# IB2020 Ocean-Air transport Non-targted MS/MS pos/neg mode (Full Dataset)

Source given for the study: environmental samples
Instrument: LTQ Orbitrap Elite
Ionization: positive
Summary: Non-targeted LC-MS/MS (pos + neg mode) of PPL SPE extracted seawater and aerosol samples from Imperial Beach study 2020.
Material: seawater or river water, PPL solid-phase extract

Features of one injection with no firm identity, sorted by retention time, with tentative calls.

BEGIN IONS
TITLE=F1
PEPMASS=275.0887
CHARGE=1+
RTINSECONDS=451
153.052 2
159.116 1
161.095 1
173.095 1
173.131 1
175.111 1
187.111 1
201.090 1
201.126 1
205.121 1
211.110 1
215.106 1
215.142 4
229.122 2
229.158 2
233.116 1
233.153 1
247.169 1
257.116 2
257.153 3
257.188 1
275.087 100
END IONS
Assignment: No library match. No confident formula. Fragments with one fitting formula: 173.095 C12H13O+.

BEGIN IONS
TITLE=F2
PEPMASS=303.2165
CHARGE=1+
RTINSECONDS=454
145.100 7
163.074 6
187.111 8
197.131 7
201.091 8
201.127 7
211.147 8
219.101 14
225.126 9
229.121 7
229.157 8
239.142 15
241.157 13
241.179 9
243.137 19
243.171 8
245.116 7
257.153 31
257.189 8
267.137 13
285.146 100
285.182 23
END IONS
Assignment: Best ion formula, uncertain: C16H31O5+. The call may need more than this one scan.

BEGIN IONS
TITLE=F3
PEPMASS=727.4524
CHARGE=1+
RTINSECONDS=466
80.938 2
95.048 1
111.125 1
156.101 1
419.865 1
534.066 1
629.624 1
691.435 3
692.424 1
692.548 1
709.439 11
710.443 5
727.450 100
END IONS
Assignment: Ion C41H63N2O9+, likely [M+H]+ of C41H62N2O9; structure open. This scan alone may not settle the call. (p = 0.75).
Peak assignments: m/z 727.450 C41H63N2O9+ (precursor); m/z 709.439 C41H61N2O8+ (loss of H2O); m/z 156.101 C8H14NO2+; m/z 95.048 C6H7O+

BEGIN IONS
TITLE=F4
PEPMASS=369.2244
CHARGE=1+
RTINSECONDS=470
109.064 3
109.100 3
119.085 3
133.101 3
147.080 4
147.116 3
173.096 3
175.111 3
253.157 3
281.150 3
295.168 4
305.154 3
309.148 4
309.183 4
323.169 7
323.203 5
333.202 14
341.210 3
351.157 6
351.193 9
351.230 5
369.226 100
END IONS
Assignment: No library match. No confident formula. Precursor loses 2 H2O to 333.202. Fragments with one fitting formula: 147.116 C11H15+, 133.101 C10H13+, 119.085 C9H11+, 109.100 C8H13+, 109.064 C7H9O+.

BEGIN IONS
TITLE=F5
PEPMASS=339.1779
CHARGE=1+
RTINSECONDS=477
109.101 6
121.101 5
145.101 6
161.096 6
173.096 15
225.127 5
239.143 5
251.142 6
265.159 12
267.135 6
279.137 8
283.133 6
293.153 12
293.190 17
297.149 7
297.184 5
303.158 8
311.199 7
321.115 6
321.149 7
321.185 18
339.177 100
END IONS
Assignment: Ion formula C16H28NaO6+; adduct and structure open. This scan alone may not settle the call.

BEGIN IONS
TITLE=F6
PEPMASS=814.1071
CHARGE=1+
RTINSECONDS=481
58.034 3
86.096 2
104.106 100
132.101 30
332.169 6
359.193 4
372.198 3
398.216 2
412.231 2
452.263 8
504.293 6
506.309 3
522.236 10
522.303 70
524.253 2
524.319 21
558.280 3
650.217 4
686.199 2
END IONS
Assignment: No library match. No confident formula. Fragments with one fitting formula: 132.101 C6H14NO2+, 104.106 C5H14NO+. Commonly read as 104.106 (choline), though other structures fit.

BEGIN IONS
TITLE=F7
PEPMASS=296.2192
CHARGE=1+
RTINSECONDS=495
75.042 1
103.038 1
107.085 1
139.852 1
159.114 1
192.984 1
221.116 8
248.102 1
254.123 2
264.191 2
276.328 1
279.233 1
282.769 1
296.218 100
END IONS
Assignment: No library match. No confident formula. Precursor loses CH4O to 264.191. Fragments with one fitting formula: 103.038 C4H7O3+.

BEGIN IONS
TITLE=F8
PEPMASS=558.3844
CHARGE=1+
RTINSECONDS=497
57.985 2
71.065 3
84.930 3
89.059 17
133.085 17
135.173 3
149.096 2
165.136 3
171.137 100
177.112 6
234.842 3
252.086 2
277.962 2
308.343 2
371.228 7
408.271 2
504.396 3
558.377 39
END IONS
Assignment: [M+NH4]+ of C26H52O11, probably CCCCCCCC(=O)OCCOCCOCCOCCOCCOCCOCCOCCOCCO. Likely class: Fatty Acyls. (p = 0.72).
Candidates for C26H52O11 [M+NH4]+, with the chance of each: 0.72 CCCCCCCC(=O)OCCOCCOCCOCCOCCOCCOCCOCCOCCO; 0.05 CCCCC(CC)C(=O)OCCOCCOCCOCCOCCOCCOCCOCCOCCO; 0.23 none of these
Peak assignments: m/z 558.377 C26H56NO11+ (precursor); m/z 177.112 C8H17O4+ (*CCOCCOCCOCCO); m/z 171.137 C10H19O2+ (*CCOC(=O)CCCCCCC); m/z 133.085 C6H13O3+ (*CCOCCOCCO); m/z 89.059 C4H9O2+ (*CCOCCO)

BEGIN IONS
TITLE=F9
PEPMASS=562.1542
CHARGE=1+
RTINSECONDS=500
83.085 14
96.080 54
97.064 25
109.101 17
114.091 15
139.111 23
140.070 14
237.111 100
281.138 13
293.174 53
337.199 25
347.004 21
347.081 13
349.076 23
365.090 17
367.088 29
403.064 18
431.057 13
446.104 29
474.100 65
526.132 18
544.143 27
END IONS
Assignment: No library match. No confident formula. Precursor loses 2 H2O to 526.132. Fragments with one fitting formula: 140.070 C7H10NO2+, 139.111 C9H15O+, 114.091 C6H12NO+, 109.101 C8H13+, 97.064 C6H9O+, 96.080 C6H10N+, 83.085 C6H11+.

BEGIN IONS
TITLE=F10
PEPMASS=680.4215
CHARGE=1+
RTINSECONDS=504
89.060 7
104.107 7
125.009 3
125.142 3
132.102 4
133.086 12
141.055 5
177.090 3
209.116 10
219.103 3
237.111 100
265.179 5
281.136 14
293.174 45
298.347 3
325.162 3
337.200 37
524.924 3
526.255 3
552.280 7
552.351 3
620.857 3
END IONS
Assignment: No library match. Ranked ion formulas (unconfirmed): C33H62NO13+ 0.71. If C33H62NO13+: assigned ions: 337.200 C19H29O5+, 293.174 C17H25O4+, 281.136 C15H21O5+, 265.179 C16H25O3+, 237.111 C13H17O4+, 209.116 C12H17O3+, 133.086 C6H13O3+, 89.060 C4H9O2+.

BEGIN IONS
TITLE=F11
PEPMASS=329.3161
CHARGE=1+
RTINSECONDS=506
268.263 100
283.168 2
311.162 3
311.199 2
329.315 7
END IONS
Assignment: [M+H]+ of C19H40N2O2; a weak lead is N,N-dimethyl-3-(tetradecanoylamino)propan-1-amine oxide, CCCCCCCCCCCCCC(=O)NCCC[N+](C)(C)[O-] or something close to it. (p = 0.65).
Candidates for C19H40N2O2 [M+H]+, with the chance of each: 0.65 N,N-dimethyl-3-(tetradecanoylamino)propan-1-amine oxide, CCCCCCCCCCCCCC(=O)NCCC[N+](C)(C)[O-]; 0.35 none of these
Peak assignments: m/z 329.315 C19H41N2O2+ (precursor); m/z 268.263 C17H34NO+ (loss of C2H7NO)

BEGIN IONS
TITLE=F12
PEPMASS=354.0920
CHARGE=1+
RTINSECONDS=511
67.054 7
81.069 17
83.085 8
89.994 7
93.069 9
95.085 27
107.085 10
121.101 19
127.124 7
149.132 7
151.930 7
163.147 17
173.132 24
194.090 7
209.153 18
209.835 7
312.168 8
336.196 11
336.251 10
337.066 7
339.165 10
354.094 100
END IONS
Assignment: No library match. Ranked ion formulas (unconfirmed): C17H21ClNO3S+ 0.08. Fragments with one fitting formula: 149.132 C11H17+, 121.101 C9H13+, 107.085 C8H11+, 95.085 C7H11+, 93.069 C7H9+, 83.085 C6H11+, 81.069 C6H9+, 67.054 C5H7+.

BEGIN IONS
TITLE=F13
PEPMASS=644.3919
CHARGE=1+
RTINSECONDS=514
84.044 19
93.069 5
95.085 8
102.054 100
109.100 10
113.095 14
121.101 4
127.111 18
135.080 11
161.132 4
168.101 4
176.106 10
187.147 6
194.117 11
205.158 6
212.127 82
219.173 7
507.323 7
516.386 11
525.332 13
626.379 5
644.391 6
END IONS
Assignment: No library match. Ranked ion formulas (unconfirmed): C33H59NO9P+ 0.90. If right, neutral C33H58NO9P, [M+H]+. If C33H59NO9P+: main product ions: 626.379 C33H57NO8P+, 525.332 C29H50O6P+, 219.173 C15H23O+, 212.127 C11H18NO3+, 205.158 C14H21O+, 194.117 C11H16NO2+, 187.147 C14H19+, 176.106 C11H14NO+, 161.132 C12H17+, 135.080 C9H11O+, 127.111 C8H15O+, 113.095 C7H13O+, 109.100 C8H13+, 102.054 C4H8NO2+, 95.085 C7H11+, 93.069 C7H9+, 84.044 C4H6NO+.

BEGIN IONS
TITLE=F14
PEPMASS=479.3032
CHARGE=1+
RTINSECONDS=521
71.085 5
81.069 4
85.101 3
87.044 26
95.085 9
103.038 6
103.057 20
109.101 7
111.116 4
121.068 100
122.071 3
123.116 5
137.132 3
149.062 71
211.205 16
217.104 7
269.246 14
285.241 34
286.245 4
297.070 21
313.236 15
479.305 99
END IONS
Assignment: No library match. Ranked ion formulas (unconfirmed): C24H47O7S+ 0.77. If right, neutral C24H46O7S, [M+H]+. If C24H47O7S+: fragments: 313.236 C18H33O4+, 285.241 C17H33O3+, 269.246 C17H33O2+, 217.104 C14H17S+, 211.205 C14H27O+, 149.062 C6H13O2S+, 123.116 C9H15+, 121.068 C5H13OS+, 109.101 C8H13+, 103.057 C5H11S+, 103.038 C4H7O3+, 95.085 C7H11+, 87.044 C4H7O2+, 71.085 C5H11+.

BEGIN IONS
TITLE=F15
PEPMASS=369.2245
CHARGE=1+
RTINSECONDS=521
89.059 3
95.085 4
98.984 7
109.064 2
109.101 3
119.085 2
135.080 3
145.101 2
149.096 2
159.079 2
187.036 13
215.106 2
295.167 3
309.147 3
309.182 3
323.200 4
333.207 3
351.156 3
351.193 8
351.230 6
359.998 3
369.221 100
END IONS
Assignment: Best ion formula, uncertain: C18H34NaO6+. The call may need more than this one scan. (p = 0.63).
Candidates for C18H34O6 [M+Na]+, with the chance of each: 0.15 Phloionic acid, O=C(O)CCCCCCCC(O)C(O)CCCCCCCC(=O)O; 0.85 none of these
Peak assignments: m/z 369.221 C18H34NaO6+ (precursor); m/z 159.079 C11H11O+; m/z 149.096 C10H13O+; m/z 145.101 C11H13+; m/z 135.080 C9H11O+; m/z 119.085 C9H11+; m/z 109.101 C8H13+; m/z 109.064 C7H9O+; m/z 95.085 C7H11+; m/z 89.059 C4H9O2+

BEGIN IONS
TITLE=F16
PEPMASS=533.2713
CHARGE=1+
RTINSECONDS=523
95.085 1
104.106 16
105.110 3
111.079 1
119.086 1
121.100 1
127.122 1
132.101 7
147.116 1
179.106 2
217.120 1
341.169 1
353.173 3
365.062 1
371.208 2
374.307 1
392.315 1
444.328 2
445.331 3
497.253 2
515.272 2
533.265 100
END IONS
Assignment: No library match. No confident formula. Fragments with one fitting formula: 147.116 C11H15+, 132.101 C6H14NO2+, 121.100 C9H13+, 104.106 C5H14NO+, 95.085 C7H11+. Commonly read as 104.106 (choline), though other structures fit.

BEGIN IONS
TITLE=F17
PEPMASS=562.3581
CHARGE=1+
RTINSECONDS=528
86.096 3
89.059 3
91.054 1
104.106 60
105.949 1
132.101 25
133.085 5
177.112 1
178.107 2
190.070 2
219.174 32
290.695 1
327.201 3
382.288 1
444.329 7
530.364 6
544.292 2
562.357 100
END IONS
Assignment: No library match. Ranked ion formulas (unconfirmed): C28H52NO10+ 0.75. If C28H52NO10+: fragment formulas: 444.329 C24H46NO6+, 327.201 C14H31O8+, 219.174 C15H23O+, 133.085 C6H13O3+, 89.059 C4H9O2+.

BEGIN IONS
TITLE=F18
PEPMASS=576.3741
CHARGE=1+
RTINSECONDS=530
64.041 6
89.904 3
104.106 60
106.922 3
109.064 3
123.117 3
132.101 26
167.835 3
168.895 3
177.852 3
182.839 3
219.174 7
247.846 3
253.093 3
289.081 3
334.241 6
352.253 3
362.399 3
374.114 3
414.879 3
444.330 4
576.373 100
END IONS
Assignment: Best ion formula, uncertain: C29H54NO10+. This ion alone may not settle the call. (p = 0.86).
Peak assignments: m/z 576.373 C29H54NO10+ (precursor); m/z 444.330 C24H46NO6+; m/z 219.174 C15H23O+; m/z 123.117 C9H15+; m/z 109.064 C7H9O+

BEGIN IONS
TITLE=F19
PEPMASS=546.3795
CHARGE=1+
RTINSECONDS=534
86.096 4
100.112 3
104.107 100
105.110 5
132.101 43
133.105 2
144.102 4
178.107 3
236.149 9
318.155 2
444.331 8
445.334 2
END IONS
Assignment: A weak lead: LDGTS 22:6, C32H51NO6, [M+H]+. This scan alone may not settle the call. (p = 0.69).
Peak assignments: m/z 444.331 C24H46NO6+; m/z 236.149 C10H22NO5+; m/z 132.101 C6H14NO2+; m/z 104.107 C5H14NO+

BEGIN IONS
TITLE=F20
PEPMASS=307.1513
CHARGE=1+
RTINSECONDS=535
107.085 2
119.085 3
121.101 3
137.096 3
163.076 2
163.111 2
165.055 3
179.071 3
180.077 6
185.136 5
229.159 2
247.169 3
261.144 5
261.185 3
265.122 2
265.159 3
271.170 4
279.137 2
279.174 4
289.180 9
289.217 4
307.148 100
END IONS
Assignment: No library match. No confident formula. Precursor loses CH2O2 to 261.144. Fragments with one fitting formula: 163.111 C11H15O+, 137.096 C9H13O+, 121.101 C9H13+, 119.085 C9H11+, 107.085 C8H11+.

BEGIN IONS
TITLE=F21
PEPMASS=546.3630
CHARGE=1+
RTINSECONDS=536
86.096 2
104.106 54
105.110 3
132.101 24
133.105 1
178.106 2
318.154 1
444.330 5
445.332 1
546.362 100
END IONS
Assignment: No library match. Ranked ion formulas (unconfirmed): C28H52NO9+ 0.80. If C28H52NO9+: fragment formulas: 444.330 C24H46NO6+, 132.101 C6H14NO2+, 104.106 C5H14NO+, 86.096 C5H12N+.

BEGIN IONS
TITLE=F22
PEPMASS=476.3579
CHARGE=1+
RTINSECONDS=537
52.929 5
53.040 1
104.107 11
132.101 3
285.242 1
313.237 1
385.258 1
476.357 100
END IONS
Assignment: Best ion formula, uncertain: C25H50NO7+. This scan alone may not settle the call. (p = 0.71).
Candidates for C25H49NO7 [M+H]+, with the chance of each: 0.29 CCCCCCCCCCCCCCC(=O)OCC(O)COC(OCC[N+](C)(C)C)C(=O)[O-]; 0.71 none of these
Peak assignments: m/z 476.357 C25H50NO7+ (precursor); m/z 313.237 C18H33O4+; m/z 285.242 C17H33O3+; m/z 132.101 C6H14NO2+; m/z 104.107 C5H14NO+
